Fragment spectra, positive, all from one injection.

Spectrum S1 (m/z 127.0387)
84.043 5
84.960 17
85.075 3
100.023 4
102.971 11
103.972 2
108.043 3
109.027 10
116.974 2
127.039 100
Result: Likely inorganic or metal-containing ion. Estimated probability 0.80. RT = 0.7 min

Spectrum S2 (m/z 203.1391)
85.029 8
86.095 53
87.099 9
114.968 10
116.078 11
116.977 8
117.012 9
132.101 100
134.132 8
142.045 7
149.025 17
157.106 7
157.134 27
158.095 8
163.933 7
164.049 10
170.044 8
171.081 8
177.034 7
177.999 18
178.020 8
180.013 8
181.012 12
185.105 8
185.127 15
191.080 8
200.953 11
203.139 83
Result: Ion C9H19N2O3+, likely [M+H]+ of C9H18N2O3; structure open. RT = 0.7 min

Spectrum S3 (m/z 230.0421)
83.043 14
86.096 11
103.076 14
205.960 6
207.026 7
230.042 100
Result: Best ion formula, uncertain: C10H9NNaO4+. Another ion of the same compound would help confirm this. RT = 1.5 min

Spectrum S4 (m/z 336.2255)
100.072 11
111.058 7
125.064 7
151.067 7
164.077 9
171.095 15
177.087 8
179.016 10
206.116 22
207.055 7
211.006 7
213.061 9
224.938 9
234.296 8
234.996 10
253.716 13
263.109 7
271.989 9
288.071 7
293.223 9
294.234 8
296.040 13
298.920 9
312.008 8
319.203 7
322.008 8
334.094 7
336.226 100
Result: Best ion formula, uncertain: C18H30N3O3+. This scan alone may not settle the call. RT = 1.4 min

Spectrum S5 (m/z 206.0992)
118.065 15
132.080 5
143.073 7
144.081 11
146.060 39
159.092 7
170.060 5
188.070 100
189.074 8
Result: By mass alone: 144.081 C10H10N+, 132.080 C9H10N+, 118.065 C8H8N+. No confident formula. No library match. RT = 0.9 min

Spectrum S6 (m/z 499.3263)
84.080 3
107.048 4
112.112 3
147.045 4
149.058 5
206.117 100 C12H16NO2+
207.121 13
222.047 4
235.010 4
253.994 4
271.036 8
277.190 64 C16H25N2O2+
278.197 18
293.940 4
332.234 4
345.996 4
359.121 4
377.252 4
387.011 4
402.295 4
409.926 4
411.450 4
416.915 4
446.111 4
461.772 4
496.309 6
497.309 9
499.327 92 C28H43N4O4+ (precursor)
Result: Tentatively O=C(CCc1ccccc1O)NCCCNCCCCNCCCNC(=O)CCc1ccccc1O or a related isomer (C28H42N4O4, [M+H]+). Likely class: Phenols. Estimated probability 0.50. RT = 2.2 min.
Candidates for C28H42N4O4 [M+H]+, with the chance of each: O=C(CCc1ccccc1O)NCCCNCCCCNCCCNC(=O)CCc1ccccc1O (0.41); O=C(CCc1ccc(O)cc1)NCCCNCCCCNCCCNC(=O)CCc1ccc(O)cc1 (0.27); none of these (0.32)

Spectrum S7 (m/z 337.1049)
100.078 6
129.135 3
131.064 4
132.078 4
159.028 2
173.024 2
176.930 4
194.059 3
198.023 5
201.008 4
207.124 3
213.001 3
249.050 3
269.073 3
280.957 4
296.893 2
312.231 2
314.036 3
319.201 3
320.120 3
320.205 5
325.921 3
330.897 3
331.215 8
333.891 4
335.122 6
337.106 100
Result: Best ion formula, uncertain: C18H18NaO5+. Another ion of the same compound would help confirm this. RT = 1.3 min

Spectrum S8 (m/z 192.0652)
128.049 6 C9H6N+ (loss of CH2O2 + H2O)
146.059 100 C9H8NO+ (loss of CH2O2)
147.062 8
174.054 45 C10H8NO2+ (loss of H2O)
192.066 23 C10H10NO3+ (precursor)
Result: [M+H]+ of C10H9NO3, probably (2-oxo-2,3-dihydro-1H-indol-3-yl)acetic acid, O=C(O)CC1C(O)=Nc2ccccc21. Estimated probability 0.78. RT = 2.2 min.
Candidates for C10H9NO3 [M+H]+, with the chance of each: (2-oxo-2,3-dihydro-1H-indol-3-yl)acetic acid, O=C(O)CC1C(O)=Nc2ccccc21 (0.78); 4-hydroxy-1,2-dihydroquinoline-2-carboxylic acid, O=C(O)C1C=C(O)c2ccccc2N1 (0.03); none of these (0.19)

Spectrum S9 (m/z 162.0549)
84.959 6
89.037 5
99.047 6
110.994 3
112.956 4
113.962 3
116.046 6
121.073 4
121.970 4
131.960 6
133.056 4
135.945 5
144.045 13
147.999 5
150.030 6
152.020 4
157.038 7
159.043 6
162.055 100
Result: Composition C9H8NO2+; not identified further. Possibly formed in the source. RT = 1.5 min

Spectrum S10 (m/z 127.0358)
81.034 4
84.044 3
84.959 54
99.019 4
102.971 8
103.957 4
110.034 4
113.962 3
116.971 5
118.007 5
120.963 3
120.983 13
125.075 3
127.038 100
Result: By mass alone: 110.034 C4H4N3O+, 99.019 C3H3N2O2+. No confident formula. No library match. RT = 1.3 min

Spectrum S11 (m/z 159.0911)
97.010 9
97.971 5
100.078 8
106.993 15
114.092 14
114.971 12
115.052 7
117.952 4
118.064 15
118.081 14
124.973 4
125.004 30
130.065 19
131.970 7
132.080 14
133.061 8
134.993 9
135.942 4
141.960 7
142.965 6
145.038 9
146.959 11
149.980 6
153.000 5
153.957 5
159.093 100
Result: Composition C10H11N2+; not identified further. This scan alone may not settle the call. RT = 1.0 min

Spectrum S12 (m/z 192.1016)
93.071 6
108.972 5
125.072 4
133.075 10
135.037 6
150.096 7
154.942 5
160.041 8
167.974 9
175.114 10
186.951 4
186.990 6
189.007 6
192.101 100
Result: Best ion formula, uncertain: C11H14NO2+. This scan alone may not settle the call. RT = 2.1 min

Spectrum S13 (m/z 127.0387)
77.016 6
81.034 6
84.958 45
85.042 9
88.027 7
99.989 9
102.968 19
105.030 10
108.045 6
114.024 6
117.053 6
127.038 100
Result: Best ion formula, uncertain: C6H7O3+. This scan alone may not settle the call. RT = 1.8 min

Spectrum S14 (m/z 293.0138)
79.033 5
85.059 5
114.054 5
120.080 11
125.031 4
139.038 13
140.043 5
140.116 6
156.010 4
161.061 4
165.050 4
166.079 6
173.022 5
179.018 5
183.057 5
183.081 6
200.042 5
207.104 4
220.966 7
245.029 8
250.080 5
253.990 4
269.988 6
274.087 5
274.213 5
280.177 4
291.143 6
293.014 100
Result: Best ion formula, uncertain: C9H10N4NaO2S2+. This scan alone may not settle the call. RT = 2.2 min

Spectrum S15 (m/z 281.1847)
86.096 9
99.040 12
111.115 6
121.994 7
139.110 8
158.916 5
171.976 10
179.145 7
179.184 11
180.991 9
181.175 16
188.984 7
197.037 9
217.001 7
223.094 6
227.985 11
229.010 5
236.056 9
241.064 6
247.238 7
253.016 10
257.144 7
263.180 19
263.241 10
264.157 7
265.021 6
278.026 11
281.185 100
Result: Best ion formula, uncertain: C15H25N2O3+. This scan alone may not settle the call. RT = 1.4 min

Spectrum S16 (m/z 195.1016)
135.044 100 C8H7O2+ (loss of C3H8O)
137.055 28
153.950 17
172.947 20
190.966 19
Result: Ion C11H15O3+, likely [M+H]+ of C11H14O3; structure open. Estimated probability 0.79. RT = 1.8 min.
Candidates for C11H14O3 [M+H]+, with the chance of each: 4-(1,3-benzodioxol-5-yl)butan-2-ol, CC(O)CCc1ccc2c(c1)OCO2 (0.14); 1-(1,3-benzodioxol-4-yl)butan-1-ol, CCCC(O)c1cccc2c1OCO2 (0.09); 4-(3-hydroxybutyl)benzoic acid, CC(O)CCc1ccc(C(=O)O)cc1 (0.03); none of these (0.74)

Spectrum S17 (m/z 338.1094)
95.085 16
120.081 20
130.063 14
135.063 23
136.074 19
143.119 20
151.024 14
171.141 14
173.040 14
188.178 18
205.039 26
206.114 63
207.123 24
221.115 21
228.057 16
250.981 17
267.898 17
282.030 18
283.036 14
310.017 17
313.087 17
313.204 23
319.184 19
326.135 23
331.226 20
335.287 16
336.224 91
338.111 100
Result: By mass alone: 120.081 C8H10N+, 95.085 C7H11+. Possible markers: 120.081 (phenylalanine immonium). No confident formula. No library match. RT = 1.7 min

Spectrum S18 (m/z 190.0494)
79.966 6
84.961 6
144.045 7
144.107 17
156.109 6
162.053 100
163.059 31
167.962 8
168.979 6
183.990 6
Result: Composition C10H8NO3+; not identified further. This scan alone may not settle the call. RT = 1.6 min

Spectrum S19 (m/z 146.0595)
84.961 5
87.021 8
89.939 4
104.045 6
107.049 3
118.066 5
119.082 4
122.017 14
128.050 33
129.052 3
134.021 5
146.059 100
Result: Best ion formula, uncertain: C9H8NO+. This scan alone may not settle the call. RT = 2.2 min

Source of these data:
Species: Homo sapiens
MS platform: impact
Sample: material: feces; extract: ethanol-water (9:1); method: C18 reverse phase, ESI positive, Maxis Impact HD; clinical group: healthy; time: day 2
Data set: Malawi Legume Study
Keywords: Stool, metabolomics
Accession: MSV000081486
